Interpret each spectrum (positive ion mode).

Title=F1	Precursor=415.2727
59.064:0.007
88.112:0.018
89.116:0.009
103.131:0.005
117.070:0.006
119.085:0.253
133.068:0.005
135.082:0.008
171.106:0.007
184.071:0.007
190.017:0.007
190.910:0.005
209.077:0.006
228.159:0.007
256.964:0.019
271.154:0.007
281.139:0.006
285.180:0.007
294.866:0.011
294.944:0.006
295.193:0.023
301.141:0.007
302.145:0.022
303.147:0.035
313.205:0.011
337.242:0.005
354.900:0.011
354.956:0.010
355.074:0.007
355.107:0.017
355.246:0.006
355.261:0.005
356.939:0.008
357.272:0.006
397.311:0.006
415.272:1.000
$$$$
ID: Fragments with one fitting formula: 88.112 C5H14N+. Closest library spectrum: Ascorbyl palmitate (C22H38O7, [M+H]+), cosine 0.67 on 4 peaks; too weak to name it. Retention 3.6 min.

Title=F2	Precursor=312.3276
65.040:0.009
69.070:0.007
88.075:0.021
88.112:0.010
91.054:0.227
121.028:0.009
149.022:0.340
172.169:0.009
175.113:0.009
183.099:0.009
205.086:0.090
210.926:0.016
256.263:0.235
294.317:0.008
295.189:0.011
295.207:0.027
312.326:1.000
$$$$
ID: Best ion formula, uncertain: C20H42NO+. Retention 3.8 min.

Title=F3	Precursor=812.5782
184.072:0.269 C5H15NO4P+
185.074:0.017
753.436:0.017
794.572:0.749 C45H81NO8P+ loss of H2O
812.587:1.000 precursor
$$$$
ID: Likely formula C45H82NO9P ([M+H]+, ion C45H83NO9P+). Class: Glycerophospholipids. Confidence 0.87. Retention 5.1 min.

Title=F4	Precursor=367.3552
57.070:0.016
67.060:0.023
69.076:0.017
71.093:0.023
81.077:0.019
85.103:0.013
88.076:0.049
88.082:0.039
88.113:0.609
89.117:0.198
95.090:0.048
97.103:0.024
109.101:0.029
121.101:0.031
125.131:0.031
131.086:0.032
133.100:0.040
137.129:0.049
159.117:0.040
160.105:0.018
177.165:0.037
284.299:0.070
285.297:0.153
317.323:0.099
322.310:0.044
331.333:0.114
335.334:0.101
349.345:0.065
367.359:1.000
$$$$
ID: Neutral losses: H2O to 349.345, 2 H2O to 331.333. Fragments with one fitting formula: 159.117 C12H15+, 131.086 C10H11+, 125.131 C9H17+, 88.113 C5H14N+, 88.076 C4H10NO+. Retention 5.1 min.

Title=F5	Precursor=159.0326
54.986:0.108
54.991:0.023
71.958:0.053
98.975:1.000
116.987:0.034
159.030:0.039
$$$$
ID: Reads as inorganic or metal-containing ion. Confidence 0.80. Retention 5.4 min.

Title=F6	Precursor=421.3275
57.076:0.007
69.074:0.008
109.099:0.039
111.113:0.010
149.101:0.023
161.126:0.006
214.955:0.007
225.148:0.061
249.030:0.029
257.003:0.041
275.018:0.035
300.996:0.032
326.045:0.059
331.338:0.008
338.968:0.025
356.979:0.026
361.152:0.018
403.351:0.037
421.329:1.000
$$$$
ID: Ion formula C24H46NaO4+; adduct and structure open. This ion alone may not settle the call. Retention 5.4 min.

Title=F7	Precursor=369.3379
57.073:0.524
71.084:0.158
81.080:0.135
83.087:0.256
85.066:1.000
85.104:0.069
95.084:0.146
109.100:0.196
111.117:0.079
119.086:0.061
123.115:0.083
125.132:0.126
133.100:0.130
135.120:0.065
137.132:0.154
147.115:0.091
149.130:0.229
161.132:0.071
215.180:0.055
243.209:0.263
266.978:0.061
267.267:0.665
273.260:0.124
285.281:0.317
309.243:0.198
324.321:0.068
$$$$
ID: Fragments with one fitting formula: 161.132 C12H17+, 137.132 C10H17+, 125.132 C9H17+, 119.086 C9H11+, 111.117 C8H15+, 71.084 C5H11+. Retention 5.6 min.

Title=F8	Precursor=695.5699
482.488:0.023
488.481:0.023
506.491:0.023
512.502:0.169 C32H66NO3+ loss of C5H14NO4P
580.539:0.012
636.496:0.397 C34H71NO7P+ loss of C3H9N
693.337:0.019
695.570:1.000 precursor
$$$$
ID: Best ion formula, uncertain: C37H80N2O7P+. This ion alone may not settle the call. Confidence 0.74. Retention 5.6 min.

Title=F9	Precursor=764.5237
146.981:0.012 C2H5NaO4P+
184.073:0.036
186.077:0.007
559.468:0.029
579.536:0.022
581.455:0.110
704.323:0.017
705.448:0.188 C38H67NaO8P+ loss of C3H9N
730.282:0.010
734.426:0.010
764.521:1.000 precursor
$$$$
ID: Likely formula C41H76NO8P ([M+Na]+, ion C41H76NNaO8P+). Class: Glycerophospholipids. Confidence 0.73. Retention 5.7 min.

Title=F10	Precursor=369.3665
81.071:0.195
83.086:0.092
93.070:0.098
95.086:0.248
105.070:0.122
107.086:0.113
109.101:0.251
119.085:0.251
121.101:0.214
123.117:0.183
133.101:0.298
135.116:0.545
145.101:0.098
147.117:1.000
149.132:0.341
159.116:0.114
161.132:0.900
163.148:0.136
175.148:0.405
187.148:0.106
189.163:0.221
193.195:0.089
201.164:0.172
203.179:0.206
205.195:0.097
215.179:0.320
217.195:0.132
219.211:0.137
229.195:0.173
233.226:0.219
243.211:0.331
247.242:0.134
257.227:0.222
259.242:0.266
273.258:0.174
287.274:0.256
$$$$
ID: Fragments with one fitting formula: 121.101 C9H13+, 109.101 C8H13+, 107.086 C8H11+, 105.070 C8H9+, 95.086 C7H11+, 93.070 C7H9+, 83.086 C6H11+, 81.071 C6H9+. Retention 6.1 min.

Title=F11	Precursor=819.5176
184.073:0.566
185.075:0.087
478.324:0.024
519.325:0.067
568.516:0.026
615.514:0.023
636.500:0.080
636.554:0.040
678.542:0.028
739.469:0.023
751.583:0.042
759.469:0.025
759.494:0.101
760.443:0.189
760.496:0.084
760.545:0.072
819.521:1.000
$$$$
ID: Neutral losses: C3H9N to 760.443, C2H4O2 to 759.494. Retention 6.1 min.

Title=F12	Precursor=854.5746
184.073:0.080
649.522:0.012
671.502:0.113
794.506:0.010 C45H74NNaO7P+ loss of C3H8O
795.496:0.121 C45H73NaO8P+ loss of C3H9N
795.617:0.009
836.620:0.164
851.800:0.008
854.571:1.000 precursor
$$$$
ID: Ion formula C48H82NNaO8P+; adduct and structure open. Class: Glycerophospholipids. Confidence 0.90. Retention 6.2 min.

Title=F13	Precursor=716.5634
124.999:0.007
184.073:0.312 C5H15NO4P+
575.505:0.118 C37H67O4+ loss of C3H12NO3P
714.242:0.008
716.560:1.000 precursor
$$$$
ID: Likely formula C40H78NO7P ([M+H]+, ion C40H79NO7P+). Class: Glycerophospholipids. Confidence 0.93. Retention 6.5 min.

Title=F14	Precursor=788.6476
125.000:0.039
184.073:1.000 C5H15NO4P+
185.076:0.474
186.078:0.206
786.063:0.072
$$$$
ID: Best ion formula, uncertain: C45H91NO7P+. A better scan would help confirm this. Confidence 0.73. Retention 7.0 min.

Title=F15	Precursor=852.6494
184.073:0.126 C5H15NO4P+
274.119:0.007 C12H21NO4P+
669.600:0.011
793.515:0.038
793.594:0.014
794.620:0.022
810.593:0.011 C46H85NO8P+ loss of C3H6
834.607:0.008
849.886:0.008
852.653:1.000 precursor
$$$$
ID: Best ion formula, uncertain: C49H91NO8P+. Confidence 0.64. Retention 7.7 min.

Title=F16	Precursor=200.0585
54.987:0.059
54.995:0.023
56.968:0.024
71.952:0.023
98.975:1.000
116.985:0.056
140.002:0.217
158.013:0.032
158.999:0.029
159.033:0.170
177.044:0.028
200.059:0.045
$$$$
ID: Likely calcium adduct ion: CaC7H14NO3+. Confidence 0.58. Retention 8.0 min.

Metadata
Study design: Pregnant sheep were exposed to three doses of bisphenol A (BPA) during gestation, and plasma lipid profiles were compared with untreated controls. The aim is to test whether gestational BPA exposure alters circulating free fatty acids and causes dyslipidemia.
Run details: run type: pooled QC
Data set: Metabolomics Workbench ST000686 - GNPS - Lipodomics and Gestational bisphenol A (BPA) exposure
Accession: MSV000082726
